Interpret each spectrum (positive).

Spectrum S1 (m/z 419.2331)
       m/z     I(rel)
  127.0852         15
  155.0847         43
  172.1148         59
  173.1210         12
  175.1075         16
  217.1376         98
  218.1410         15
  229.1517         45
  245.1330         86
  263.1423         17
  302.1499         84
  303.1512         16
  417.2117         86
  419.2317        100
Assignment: Best ion formula, uncertain: C18H35N4O5S+. Estimated probability 0.52. tR 2.6 min.
Peaks: 127.0852 C6H11N2O+; 155.0847 C12H11+; 172.1148 C9H18NS+; 175.1075 C7H15N2O3+; 217.1376 C10H21N2OS+; 229.1517 C11H21N2O3+ loss of C7H14N2O2S; 263.1423 C11H23N2O3S+ loss of C7H12N2O2; 302.1499 C13H24N3O3S+ loss of C5H11NO2; 419.2317 C18H35N4O5S+ precursor

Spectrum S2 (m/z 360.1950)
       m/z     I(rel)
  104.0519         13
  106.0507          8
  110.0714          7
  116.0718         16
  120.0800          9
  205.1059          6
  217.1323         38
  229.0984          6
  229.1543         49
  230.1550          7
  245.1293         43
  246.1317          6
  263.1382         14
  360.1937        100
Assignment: [M+H]+ of C19H25N3O4; a weak lead is Pro-Phe-Pro, O=C(NC(Cc1ccccc1)C(=O)N1CCCC1C(=O)O)C1CCCN1 or something close to it. Class: Polypeptides. This scan alone may not settle the call. Estimated probability 0.60. tR 2.4 min.
Peaks: 106.0507 C3H8NO3+; 110.0714 C5H8N3+; 116.0718 C5H10NO2+; 120.0800 C8H10N+; 217.1323 C13H17N2O+ loss of C6H9NO3; 229.1543 C11H21N2O3+ loss of C8H5NO; 245.1293 C14H17N2O2+ loss of C5H9NO2; 263.1382 C14H19N2O3+ loss of C5H7NO; 360.1937 C19H26N3O4+ precursor
Structure candidates for C19H25N3O4 [M+H]+, most likely first: Pro-Phe-Pro, O=C(NC(Cc1ccccc1)C(=O)N1CCCC1C(=O)O)C1CCCN1, p=0.60; Phe-Pro-Pro, NC(Cc1ccccc1)C(=O)N1CCCC1C(=O)N1CCCC1C(=O)O, p=0.06; none of these, p=0.34

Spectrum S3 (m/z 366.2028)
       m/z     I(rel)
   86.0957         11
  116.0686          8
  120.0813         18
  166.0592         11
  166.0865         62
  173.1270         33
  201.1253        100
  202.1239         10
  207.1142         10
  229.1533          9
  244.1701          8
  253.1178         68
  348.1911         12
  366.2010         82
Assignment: Best ion formula, uncertain: C18H28N3O5+. Estimated probability 0.58. tR 2.5 min.
Peaks: 86.0957 C5H12N+; 116.0686 C5H10NO2+; 120.0813 C8H10N+; 166.0592 C7H8N3O2+; 166.0865 C9H12NO2+; 173.1270 C8H17N2O2+ loss of C10H11NO3; 202.1239 C13H16NO+ loss of C5H12N2O4; 229.1533 C11H21N2O3+ loss of C7H7NO2; 244.1701 C16H22NO+ loss of C2H6N2O4; 253.1178 C12H17N2O4+ loss of C6H11NO; 348.1911 C18H26N3O4+ loss of H2O; 366.2010 C18H28N3O5+ precursor
Structure candidates for C18H27N3O5 [M+H]+, most likely first: Leu-Ser-Phe, CC(C)CC(N)C(=O)NC(CO)C(=O)NC(Cc1ccccc1)C(=O)O, p=0.19; Ser-Leu-Phe, CC(C)CC(NC(=O)C(N)CO)C(=O)NC(Cc1ccccc1)C(=O)O, p=0.13; Ser-Ile-Phe, CCC(C)C(NC(=O)C(N)CO)C(=O)NC(Cc1ccccc1)C(=O)O, p=0.07; Ile-Ser-Phe, CCC(C)C(N)C(=O)NC(CO)C(=O)NC(Cc1ccccc1)C(=O)O, p=0.05; Thr-Val-Phe, CC(C)C(NC(=O)C(N)C(C)O)C(=O)NC(Cc1ccccc1)C(=O)O, p=0.03; none of these, p=0.53

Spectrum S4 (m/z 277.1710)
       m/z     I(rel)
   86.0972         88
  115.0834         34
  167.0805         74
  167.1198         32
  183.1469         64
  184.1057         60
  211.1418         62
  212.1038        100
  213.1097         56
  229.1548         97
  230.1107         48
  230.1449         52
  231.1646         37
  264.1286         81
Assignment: Losses from the precursor: CH2O2 to 231.1646. Low-mass fragments fit 86.0972 C5H12N+. Formula: undetermined. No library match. tR 2.7 min.

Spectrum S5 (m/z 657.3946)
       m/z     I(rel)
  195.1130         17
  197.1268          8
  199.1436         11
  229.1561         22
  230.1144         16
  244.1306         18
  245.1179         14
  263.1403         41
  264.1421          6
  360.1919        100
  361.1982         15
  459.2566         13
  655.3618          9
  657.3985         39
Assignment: Best ion formula, uncertain: C34H53N6O7+. Estimated probability 0.59. tR 3.3 min.
Peaks: 195.1130 C10H15N2O2+; 199.1436 C10H19N2O2+; 230.1144 C9H16N3O4+; 657.3985 C34H53N6O7+ precursor
Structure candidates for C34H52N6O7 [M+H]+, most likely first: CC(C)C(N)C(=O)NC(C(=O)NC(C(=O)N1CCCC1C(=O)N1CCCC1C(=O)NC(Cc1ccccc1)C(=O)O)C(C)C)C(C)C, p=0.31; none of these, p=0.69

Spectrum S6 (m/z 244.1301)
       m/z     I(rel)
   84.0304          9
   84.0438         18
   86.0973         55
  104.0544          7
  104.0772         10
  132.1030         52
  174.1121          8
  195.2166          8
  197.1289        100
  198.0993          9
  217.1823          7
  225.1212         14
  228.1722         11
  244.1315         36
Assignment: The ion is C10H18N3O4+. tR 2.3 min.

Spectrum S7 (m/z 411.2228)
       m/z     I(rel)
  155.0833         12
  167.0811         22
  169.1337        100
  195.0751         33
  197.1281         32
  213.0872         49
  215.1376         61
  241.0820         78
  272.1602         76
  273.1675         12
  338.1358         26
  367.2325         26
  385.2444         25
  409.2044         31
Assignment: Losses from the precursor: CO2 to 367.2325. Formula: undetermined. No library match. tR 3.2 min.

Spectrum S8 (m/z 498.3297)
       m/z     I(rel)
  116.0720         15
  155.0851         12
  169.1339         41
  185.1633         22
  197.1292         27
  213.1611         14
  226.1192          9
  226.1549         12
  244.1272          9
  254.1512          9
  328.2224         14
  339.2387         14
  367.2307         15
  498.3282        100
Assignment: Likely formula C24H43N5O6 ([M+H]+, ion C24H44N5O6+). Estimated probability 0.73. tR 3.0 min.
Peaks: 116.0720 C5H10NO2+; 155.0851 C12H11+; 169.1339 C9H17N2O+; 197.1292 C10H17N2O2+; 226.1192 C10H16N3O3+; 226.1549 C11H20N3O2+; 367.2307 C18H31N4O4+ loss of C6H13NO2; 498.3282 C24H44N5O6+ precursor

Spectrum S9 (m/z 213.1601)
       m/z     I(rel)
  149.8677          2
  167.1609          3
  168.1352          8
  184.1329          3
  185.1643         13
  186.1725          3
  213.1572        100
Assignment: Best ion formula, uncertain: C11H21N2O2+. Estimated probability 0.66. tR 3.0 min.
Peaks: 184.1329 C10H18NO2+ loss of CH3N; 185.1643 C10H21N2O+ loss of CO; 213.1572 C11H21N2O2+ precursor
Structure candidates for C11H20N2O2 [M+H]+, most likely first: Brivaracetam, CCCC1CC(=O)N(C(CC)C(N)=O)C1, p=0.30; none of these, p=0.70

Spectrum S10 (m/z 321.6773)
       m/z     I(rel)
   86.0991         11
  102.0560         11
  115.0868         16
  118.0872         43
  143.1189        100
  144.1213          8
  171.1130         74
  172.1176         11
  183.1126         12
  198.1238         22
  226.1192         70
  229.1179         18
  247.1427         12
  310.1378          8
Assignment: Low-mass fragments fit 118.0872 C5H12NO2+, 115.0868 C5H11N2O+, 102.0560 C4H8NO2+. Formula: undetermined. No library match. tR 2.5 min.

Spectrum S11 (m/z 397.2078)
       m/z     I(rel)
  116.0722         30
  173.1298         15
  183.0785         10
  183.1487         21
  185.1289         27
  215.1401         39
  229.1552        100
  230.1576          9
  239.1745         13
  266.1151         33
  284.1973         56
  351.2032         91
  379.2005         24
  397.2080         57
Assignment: Likely formula C18H28N4O6 ([M+H]+, ion C18H29N4O6+). Estimated probability 0.85. tR 2.5 min.
Peaks: 116.0722 C5H10NO2+; 173.1298 C8H17N2O2+; 183.1487 C10H19N2O+; 185.1289 C9H17N2O2+; 215.1401 C10H19N2O3+ loss of C8H10N2O3; 229.1552 C11H21N2O3+ loss of C7H8N2O3; 239.1745 C13H23N2O2+ loss of C5H6N2O4; 284.1973 C14H26N3O3+ loss of C4H3NO3; 351.2032 C17H27N4O4+ loss of CH2O2; 379.2005 C18H27N4O5+ loss of H2O; 397.2080 C18H29N4O6+ precursor
Structure candidates for C18H28N4O6 [M+H]+, most likely first: CCC(C)C(NC(=O)C1CCCN1C(=O)CNC(=O)C1CCC(=O)N1)C(=O)O (in silico), p=0.06; CC(C)CC(NC(=O)C1CCCN1C(=O)CNC(=O)C1CCC(=O)N1)C(=O)O (in silico), p=0.04; none of these, p=0.90

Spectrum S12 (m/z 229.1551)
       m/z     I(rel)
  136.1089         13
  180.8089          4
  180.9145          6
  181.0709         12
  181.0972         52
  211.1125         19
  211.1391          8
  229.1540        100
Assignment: The ion is C11H21N2O3+. This scan alone may not settle the call. tR 2.7 min.

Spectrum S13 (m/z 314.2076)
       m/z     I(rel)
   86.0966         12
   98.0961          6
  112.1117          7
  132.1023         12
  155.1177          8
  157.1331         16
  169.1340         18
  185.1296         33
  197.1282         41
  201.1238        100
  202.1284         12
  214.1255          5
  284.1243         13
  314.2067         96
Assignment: The ion is C15H28N3O4+. Class: Carboxylic acids and derivatives. This scan alone may not settle the call. Estimated probability 0.97. tR 2.5 min.
Peaks: 86.0966 C5H12N+; 98.0961 C6H12N+; 112.1117 C7H14N+; 132.1023 C6H14NO2+ loss of C9H14N2O2; 155.1177 C8H15N2O+ loss of C7H13NO3; 157.1331 C8H17N2O+ loss of C7H11NO3; 169.1340 C9H17N2O+ loss of C6H11NO3; 185.1296 C9H17N2O2+ loss of C6H11NO2; 197.1282 C10H17N2O2+ loss of C5H11NO2; 201.1238 C9H17N2O3+ loss of C6H11NO; 314.2067 C15H28N3O4+ precursor

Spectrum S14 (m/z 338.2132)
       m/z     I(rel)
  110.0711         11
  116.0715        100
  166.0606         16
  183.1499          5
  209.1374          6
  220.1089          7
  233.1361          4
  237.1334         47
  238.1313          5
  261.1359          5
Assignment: Low-mass fragments fit 116.0715 C5H10NO2+. Tentative formulas, best first: C15H32NO7+, score 0.09. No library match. tR 3.0 min.

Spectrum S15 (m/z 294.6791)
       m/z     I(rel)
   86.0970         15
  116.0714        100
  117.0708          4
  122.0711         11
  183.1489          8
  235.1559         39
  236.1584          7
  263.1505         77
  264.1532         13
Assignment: Low-mass fragments fit 86.0970 C5H12N+. Formula: undetermined. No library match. tR 2.8 min.

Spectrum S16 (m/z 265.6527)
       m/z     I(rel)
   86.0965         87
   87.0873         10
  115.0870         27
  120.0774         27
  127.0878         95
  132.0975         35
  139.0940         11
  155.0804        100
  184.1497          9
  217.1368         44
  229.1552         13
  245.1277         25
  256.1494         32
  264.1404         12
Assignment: Formula: undetermined. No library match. tR 3.1 min.

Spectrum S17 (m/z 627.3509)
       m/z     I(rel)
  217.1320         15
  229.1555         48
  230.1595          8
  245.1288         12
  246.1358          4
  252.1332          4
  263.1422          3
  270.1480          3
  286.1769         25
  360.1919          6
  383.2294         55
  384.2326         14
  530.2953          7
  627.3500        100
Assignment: Best ion formula, uncertain: C32H47N6O7+. This scan alone may not settle the call. Estimated probability 0.73. tR 3.1 min.
Peaks: 217.1320 C13H17N2O+; 229.1555 C11H21N2O3+; 245.1288 C14H17N2O2+; 252.1332 C12H18N3O3+; 263.1422 C19H19O+; 270.1480 C17H20NO2+; 530.2953 C27H40N5O6+ loss of C5H7NO; 627.3500 C32H47N6O7+ precursor
Structure candidates for C32H46N6O7 [M+H]+, most likely first: Isoleucine, L-prolyl-phenylalanyl-prolylglycyl-prolyl-, CCC(C)C(NC(=O)C1CCCN1C(=O)CNC(=O)C1CCCN1C(=O)C(Cc1ccccc1)NC(=O)C1CCCN1)C(=O)O, p=0.24; none of these, p=0.76

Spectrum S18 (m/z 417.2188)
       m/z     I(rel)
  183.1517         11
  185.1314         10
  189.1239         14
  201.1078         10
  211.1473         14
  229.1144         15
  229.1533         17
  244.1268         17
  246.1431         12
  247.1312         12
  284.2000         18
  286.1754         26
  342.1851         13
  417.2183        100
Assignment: Likely formula C18H32N4O5S ([M+H]+, ion C18H33N4O5S+). This scan alone may not settle the call. Estimated probability 0.80. tR 2.3 min.
Peaks: 185.1314 C14H17+; 189.1239 C8H17N2O3+; 211.1473 C16H19+; 229.1533 C11H21N2O3+ loss of C7H12N2O2S; 244.1268 C10H18N3O4+ loss of C8H15NOS; 246.1431 C10H20N3O4+ loss of C8H13NOS; 286.1754 C13H24N3O4+ loss of C5H9NOS; 342.1851 C16H28N3O3S+ loss of C2H5NO2; 417.2183 C18H33N4O5S+ precursor

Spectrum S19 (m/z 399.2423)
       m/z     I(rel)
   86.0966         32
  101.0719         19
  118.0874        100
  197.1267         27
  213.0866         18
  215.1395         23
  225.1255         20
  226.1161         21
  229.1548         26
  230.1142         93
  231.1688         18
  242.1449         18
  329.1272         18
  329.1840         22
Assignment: Low-mass fragments fit 118.0874 C5H12NO2+, 101.0719 C4H9N2O+, 86.0966 C5H12N+. Tentative formulas, best first: C19H32N6NaO2+, score 0.23. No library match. tR 3.2 min.

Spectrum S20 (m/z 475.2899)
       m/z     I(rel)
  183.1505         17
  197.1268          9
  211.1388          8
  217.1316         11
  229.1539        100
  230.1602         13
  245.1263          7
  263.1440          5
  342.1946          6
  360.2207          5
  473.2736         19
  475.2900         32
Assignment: Best ion formula, uncertain: C23H40N4NaO5+. Another ion of the same compound would help confirm this. Estimated probability 0.59. tR 3.1 min.
Peaks: 183.1505 C10H19N2O+; 211.1388 C6H19N4O4+; 360.2207 C21H30NO4+ loss of C2H10N3NaO; 475.2900 C23H40N4NaO5+ precursor

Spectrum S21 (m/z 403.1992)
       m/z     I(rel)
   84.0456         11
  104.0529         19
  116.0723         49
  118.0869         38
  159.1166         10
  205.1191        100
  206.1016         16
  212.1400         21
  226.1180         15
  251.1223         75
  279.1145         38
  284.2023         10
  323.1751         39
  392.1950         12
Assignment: Low-mass fragments fit 118.0869 C5H12NO2+, 116.0723 C5H10NO2+, 84.0456 C4H6NO+. Formula: undetermined. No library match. tR 2.8 min.

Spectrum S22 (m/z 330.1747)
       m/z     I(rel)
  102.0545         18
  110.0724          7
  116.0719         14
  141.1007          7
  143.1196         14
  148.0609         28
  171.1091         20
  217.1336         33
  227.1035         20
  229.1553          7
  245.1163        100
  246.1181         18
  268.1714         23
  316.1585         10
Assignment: Low-mass fragments fit 116.0719 C5H10NO2+, 102.0545 C4H8NO2+. Formula: undetermined. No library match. tR 2.8 min.

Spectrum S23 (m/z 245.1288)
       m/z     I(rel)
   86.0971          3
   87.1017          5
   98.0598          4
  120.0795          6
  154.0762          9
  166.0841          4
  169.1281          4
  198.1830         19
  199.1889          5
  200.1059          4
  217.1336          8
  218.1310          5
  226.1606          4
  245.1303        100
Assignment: The ion is C14H17N2O2+. This scan alone may not settle the call. tR 2.9 min.

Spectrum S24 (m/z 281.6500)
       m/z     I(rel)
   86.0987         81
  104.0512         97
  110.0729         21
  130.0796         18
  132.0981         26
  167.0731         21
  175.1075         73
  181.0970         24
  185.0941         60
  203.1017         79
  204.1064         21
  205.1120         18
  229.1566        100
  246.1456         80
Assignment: Formula: undetermined. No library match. tR 2.6 min.

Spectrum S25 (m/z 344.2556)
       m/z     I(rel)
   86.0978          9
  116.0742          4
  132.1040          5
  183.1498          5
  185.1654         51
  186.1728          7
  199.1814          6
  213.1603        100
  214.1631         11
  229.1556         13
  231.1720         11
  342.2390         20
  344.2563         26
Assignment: [M+H]+ of C17H33N3O4; a weak lead is Ile-Val-Leu, CCC(C)C(N)C(=O)NC(C(=O)NC(CC(C)C)C(=O)O)C(C)C or something close to it. Class: Polypeptides. Estimated probability 0.51. tR 2.6 min.
Peaks: 86.0978 C5H12N+; 183.1498 C10H19N2O+ loss of C7H15NO3; 185.1654 C10H21N2O+ loss of C7H13NO3; 199.1814 C11H23N2O+ loss of C6H11NO3; 213.1603 C11H21N2O2+ loss of C6H13NO2; 229.1556 C11H21N2O3+ loss of C6H13NO; 344.2563 C17H34N3O4+ precursor

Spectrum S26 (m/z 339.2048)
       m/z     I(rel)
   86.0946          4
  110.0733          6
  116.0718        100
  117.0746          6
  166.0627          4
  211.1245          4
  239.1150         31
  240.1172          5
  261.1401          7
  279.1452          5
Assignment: Best ion formula, uncertain: C16H27N4O4+. Estimated probability 0.77. tR 2.8 min.
Peaks: 86.0946 C5H12N+; 116.0718 C5H10NO2+; 211.1245 C14H15N2+ loss of C2H12N2O4; 279.1452 C13H19N4O3+ loss of C3H8O

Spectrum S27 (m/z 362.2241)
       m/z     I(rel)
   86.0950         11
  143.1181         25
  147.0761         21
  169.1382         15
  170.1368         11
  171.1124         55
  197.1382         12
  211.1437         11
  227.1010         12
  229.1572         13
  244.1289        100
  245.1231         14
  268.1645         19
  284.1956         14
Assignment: Low-mass fragments fit 86.0950 C5H12N+. Formula: undetermined. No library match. tR 2.8 min.

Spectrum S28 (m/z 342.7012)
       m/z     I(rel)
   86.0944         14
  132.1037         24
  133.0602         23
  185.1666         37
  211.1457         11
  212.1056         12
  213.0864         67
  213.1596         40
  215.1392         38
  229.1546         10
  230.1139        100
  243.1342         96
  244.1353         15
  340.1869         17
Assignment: Low-mass fragments fit 86.0944 C5H12N+. Formula: undetermined. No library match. tR 2.8 min.

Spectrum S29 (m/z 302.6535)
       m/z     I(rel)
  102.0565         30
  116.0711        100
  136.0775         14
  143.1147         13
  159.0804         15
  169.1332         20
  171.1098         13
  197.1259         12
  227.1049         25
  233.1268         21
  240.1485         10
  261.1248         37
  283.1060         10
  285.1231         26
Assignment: Low-mass fragments fit 102.0565 C4H8NO2+. Formula: undetermined. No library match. tR 2.4 min.

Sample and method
Source: Staphylococcus hominis
Acquired on: maXis
Medium: Tryptic Soy Broth
Setting: healthy human skin isolate
Material: bacterial culture supernatant extract
Extract: methanol
Title: Staphylococcus healthy skin isolates
